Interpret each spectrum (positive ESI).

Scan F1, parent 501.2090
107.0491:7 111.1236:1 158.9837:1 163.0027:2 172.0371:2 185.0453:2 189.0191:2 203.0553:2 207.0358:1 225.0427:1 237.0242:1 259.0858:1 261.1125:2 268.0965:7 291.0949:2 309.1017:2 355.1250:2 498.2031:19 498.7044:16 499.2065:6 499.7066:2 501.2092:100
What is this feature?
Best ion formula, uncertain: C25H34NaO9+. This scan alone may not settle the call. tR 3.0 min.

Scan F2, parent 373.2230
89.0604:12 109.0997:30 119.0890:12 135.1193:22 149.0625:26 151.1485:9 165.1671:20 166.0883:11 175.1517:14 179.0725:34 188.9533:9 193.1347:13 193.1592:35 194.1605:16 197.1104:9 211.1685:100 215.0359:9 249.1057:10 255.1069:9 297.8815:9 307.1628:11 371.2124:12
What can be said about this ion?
Likely formula C19H32O7 ([M+H]+, ion C19H33O7+). Much of the strong signal is not assigned to this ion. tR 3.0 min.

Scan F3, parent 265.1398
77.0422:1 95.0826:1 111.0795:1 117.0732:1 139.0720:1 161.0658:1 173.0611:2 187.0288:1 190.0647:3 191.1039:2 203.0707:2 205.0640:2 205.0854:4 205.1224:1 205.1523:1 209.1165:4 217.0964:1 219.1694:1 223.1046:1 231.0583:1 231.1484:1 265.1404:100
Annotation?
Best ion formula, uncertain: C13H22NaO4+. This scan alone may not settle the call. tR 3.0 min.

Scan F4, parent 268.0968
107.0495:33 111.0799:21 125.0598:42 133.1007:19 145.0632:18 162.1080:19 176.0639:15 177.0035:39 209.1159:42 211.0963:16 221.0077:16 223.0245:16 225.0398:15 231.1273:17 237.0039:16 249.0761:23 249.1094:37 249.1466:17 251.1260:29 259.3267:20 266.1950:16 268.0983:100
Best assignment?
Best ion formula, uncertain: C16H14NO3+. This scan alone may not settle the call. tR 3.0 min.

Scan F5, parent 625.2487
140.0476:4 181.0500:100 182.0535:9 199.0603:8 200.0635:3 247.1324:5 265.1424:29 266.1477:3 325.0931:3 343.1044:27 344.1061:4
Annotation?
[M+H]+ of C30H40O14; a weak lead is COc1cc(C(=O)OCC2OC(OC3CC4(C)COC(C)(C3)C4(O)C=CC(C)=CC(=O)O)C(O)C(O)C2O)cc(OC)c1O or something close to it. Class: Tannins. Estimated probability 0.62. tR 3.2 min.
Ranked candidates for C30H40O14 [M+H]+: COc1cc(C(=O)OCC2OC(OC3CC4(C)COC(C)(C3)C4(O)C=CC(C)=CC(=O)O)C(O)C(O)C2O)cc(OC)c1O: 0.62; other: 0.38
Peak assignments: 265.1424: C15H21O4+; 247.1324: C15H19O3+; 199.0603: C9H11O5+; 181.0500: C9H9O4+

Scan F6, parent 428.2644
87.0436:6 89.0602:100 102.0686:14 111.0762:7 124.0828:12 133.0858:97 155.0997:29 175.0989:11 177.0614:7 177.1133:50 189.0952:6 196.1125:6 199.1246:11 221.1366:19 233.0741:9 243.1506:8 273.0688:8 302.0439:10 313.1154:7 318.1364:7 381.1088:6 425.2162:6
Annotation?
Best ion formula, uncertain: C22H38NO7+. This scan alone may not settle the call. Estimated probability 0.81. tR 3.2 min.
Peak assignments: 196.1125: C14H14N+; 175.0989: C11H13NO+•; 133.0858: C6H13O3+; 89.0602: C4H9O2+; 87.0436: C4H7O2+

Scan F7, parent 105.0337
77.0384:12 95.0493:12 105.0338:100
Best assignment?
Ion formula C7H5O+; adduct and structure open. This scan alone may not settle the call. tR 3.1 min.

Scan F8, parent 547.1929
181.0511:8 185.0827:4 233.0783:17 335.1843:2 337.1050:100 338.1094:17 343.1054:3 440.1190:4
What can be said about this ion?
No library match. Formula candidates: C27H35N2O6S2+ (100% of fragment height). tR 3.1 min.

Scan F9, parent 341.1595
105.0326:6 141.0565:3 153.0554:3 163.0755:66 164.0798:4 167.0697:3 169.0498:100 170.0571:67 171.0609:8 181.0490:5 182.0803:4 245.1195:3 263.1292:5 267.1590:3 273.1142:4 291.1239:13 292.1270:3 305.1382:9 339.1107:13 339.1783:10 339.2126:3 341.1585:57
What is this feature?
Likely formula C17H24O7 ([M+H]+, ion C17H25O7+). Estimated probability 0.84. tR 3.1 min.
Peak assignments: 341.1585: precursor; 305.1382: C17H21O5+ (2 H2O lost); 291.1239: C16H19O5+ (CH6O2 lost); 181.0490: C9H9O4+; 170.0571: C8H10O4+•; 169.0498: C8H9O4+; 163.0755: C10H11O2+; 105.0326: C7H5O+

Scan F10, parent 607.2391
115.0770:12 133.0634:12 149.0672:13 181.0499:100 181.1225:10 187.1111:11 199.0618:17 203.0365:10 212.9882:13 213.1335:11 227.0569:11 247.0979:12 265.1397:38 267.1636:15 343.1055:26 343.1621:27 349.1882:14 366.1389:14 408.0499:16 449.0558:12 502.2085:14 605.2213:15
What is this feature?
Best ion formula, uncertain: C30H39O13+. Another ion of the same compound would help confirm this. tR 3.2 min.

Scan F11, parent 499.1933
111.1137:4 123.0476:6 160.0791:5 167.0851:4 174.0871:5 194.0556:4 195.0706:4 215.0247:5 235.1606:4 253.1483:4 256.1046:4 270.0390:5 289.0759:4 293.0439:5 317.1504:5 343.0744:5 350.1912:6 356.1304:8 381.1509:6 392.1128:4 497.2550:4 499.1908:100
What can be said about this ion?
Best ion formula, uncertain: C25H32NaO9+. Another ion of the same compound would help confirm this. tR 3.1 min.

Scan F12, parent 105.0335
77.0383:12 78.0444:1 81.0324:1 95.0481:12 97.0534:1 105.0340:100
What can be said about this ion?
Ion formula C7H5O+; adduct and structure open. This scan alone may not settle the call. tR 3.1 min.

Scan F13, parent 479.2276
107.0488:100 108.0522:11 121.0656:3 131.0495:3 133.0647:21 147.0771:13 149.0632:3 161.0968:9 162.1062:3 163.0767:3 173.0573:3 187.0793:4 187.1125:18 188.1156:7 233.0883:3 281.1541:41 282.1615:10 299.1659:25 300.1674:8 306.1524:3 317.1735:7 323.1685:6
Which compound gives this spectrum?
[M+H]+ of C25H34O9; a weak lead is OCC1OC(OC(CCc2ccc(O)cc2)CC(O)CCc2ccc(O)cc2)C(O)C(O)C1O or something close to it. Class: Diarylheptanoids. Estimated probability 0.51. tR 3.0 min.
Ranked candidates for C25H34O9 [M+H]+: OCC1OC(OC(CCc2ccc(O)cc2)CC(O)CCc2ccc(O)cc2)C(O)C(O)C1O: 0.32; OCC1OC(OC(CCc2ccc(O)cc2)C(O)CCCc2ccc(O)cc2)C(O)C(O)C1O: 0.04; other: 0.64
Peak assignments: 323.1685: C14H27O8+; 317.1735: C19H25O4+; 282.1615: C19H22O2+•; 281.1541: C19H21O2+; 187.1125: C13H15O+; 161.0968: C11H13O+; 133.0647: C9H9O+; 107.0488: C7H7O+

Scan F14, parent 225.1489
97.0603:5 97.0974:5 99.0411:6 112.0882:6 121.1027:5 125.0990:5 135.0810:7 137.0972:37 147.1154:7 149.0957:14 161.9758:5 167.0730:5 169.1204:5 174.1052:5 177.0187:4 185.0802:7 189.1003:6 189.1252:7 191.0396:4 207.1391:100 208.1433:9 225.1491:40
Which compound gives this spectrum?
Ion formula C13H21O3+; adduct and structure open. tR 3.0 min.

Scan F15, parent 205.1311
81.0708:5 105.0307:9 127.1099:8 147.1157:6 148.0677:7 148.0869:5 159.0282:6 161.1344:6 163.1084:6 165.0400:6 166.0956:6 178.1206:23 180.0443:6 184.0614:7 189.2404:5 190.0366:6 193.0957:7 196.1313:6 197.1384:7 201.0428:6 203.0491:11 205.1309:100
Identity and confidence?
Ion formula C10H18N2NaO+; adduct and structure open. This scan alone may not settle the call. tR 3.1 min.

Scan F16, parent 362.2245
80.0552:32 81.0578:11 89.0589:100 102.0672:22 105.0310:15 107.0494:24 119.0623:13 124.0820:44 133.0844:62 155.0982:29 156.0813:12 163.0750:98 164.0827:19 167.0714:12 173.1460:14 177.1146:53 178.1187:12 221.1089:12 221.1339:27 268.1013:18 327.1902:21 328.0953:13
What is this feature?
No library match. Formula: undetermined. Small ions: 156.0813 C11H10N+, 107.0494 C7H7O+, 89.0589 C4H9O2+. Possible markers: 89.0589 (polyethylene glycol unit). tR 3.0 min.

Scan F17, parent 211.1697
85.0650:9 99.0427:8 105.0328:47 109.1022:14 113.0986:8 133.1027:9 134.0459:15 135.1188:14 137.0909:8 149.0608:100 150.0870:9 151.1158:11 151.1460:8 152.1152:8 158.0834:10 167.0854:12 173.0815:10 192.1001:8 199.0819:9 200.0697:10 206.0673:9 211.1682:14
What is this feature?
Best ion formula, uncertain: C13H23O2+. tR 3.0 min.

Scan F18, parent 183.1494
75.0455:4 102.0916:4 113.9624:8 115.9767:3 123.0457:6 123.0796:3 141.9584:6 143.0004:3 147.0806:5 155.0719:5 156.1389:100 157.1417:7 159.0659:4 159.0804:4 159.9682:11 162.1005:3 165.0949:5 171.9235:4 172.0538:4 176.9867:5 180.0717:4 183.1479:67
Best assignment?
Best ion formula, uncertain: C10H19N2O+. Estimated probability 0.66. tR 3.1 min.
Peak assignments: 183.1479: precursor; 156.1389: C9H18NO+ (HCN lost)

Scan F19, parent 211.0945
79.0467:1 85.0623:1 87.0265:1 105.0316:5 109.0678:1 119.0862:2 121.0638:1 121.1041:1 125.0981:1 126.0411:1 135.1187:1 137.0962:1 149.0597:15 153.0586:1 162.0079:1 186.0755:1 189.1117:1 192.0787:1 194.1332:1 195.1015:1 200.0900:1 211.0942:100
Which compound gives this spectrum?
Best ion formula, uncertain: C9H16NaO4+. tR 3.0 min.

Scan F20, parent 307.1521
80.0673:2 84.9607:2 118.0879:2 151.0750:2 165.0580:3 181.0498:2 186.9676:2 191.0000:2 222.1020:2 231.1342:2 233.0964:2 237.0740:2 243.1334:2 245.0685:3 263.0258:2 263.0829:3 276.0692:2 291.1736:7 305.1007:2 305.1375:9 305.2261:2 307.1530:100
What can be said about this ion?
Best ion formula, uncertain: C15H24NaO5+. This scan alone may not settle the call. tR 3.0 min.

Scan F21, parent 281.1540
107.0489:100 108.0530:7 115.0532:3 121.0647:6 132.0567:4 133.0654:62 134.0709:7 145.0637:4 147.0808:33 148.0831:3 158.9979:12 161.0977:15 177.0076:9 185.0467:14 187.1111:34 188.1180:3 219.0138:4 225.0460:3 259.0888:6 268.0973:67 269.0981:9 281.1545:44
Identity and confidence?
Best ion formula, uncertain: C19H21O2+. Estimated probability 0.70. tR 3.0 min.
Ranked candidates: 4-[7-(4-hydroxyphenyl)hepta-1,6-dienyl]phenol, Oc1ccc(C=CCCCC=Cc2ccc(O)cc2)cc1 as [M+H]+: 0.19; 1,7-bis(4-hydroxyphenyl)-(6E)-6-hepten-3-ol, Oc1ccc(C=CCCC(O)CCc2ccc(O)cc2)cc1 as [M+H-H2O]+: 0.11; other: 0.70
Peak assignments: 281.1545: precursor; 187.1111: C13H15O+ (C6H6O lost); 147.0808: C10H11O+; 133.0654: C9H9O+; 121.0647: C8H9O+; 107.0489: C7H7O+

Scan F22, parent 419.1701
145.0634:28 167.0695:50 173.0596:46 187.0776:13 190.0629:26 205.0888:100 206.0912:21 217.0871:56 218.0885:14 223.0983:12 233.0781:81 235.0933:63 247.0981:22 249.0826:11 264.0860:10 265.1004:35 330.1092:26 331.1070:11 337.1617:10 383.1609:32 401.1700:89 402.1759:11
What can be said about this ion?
Ion formula C22H27O8+; adduct and structure open. Much of the strong signal is not assigned to this ion. tR 2.9 min.

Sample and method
Sample origin: Homo sapiens
Instrument: maXis
Study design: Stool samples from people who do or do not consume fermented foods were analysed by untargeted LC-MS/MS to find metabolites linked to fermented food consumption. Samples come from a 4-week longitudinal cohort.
Material: feces
Data set: Danone fermentation study
Accession: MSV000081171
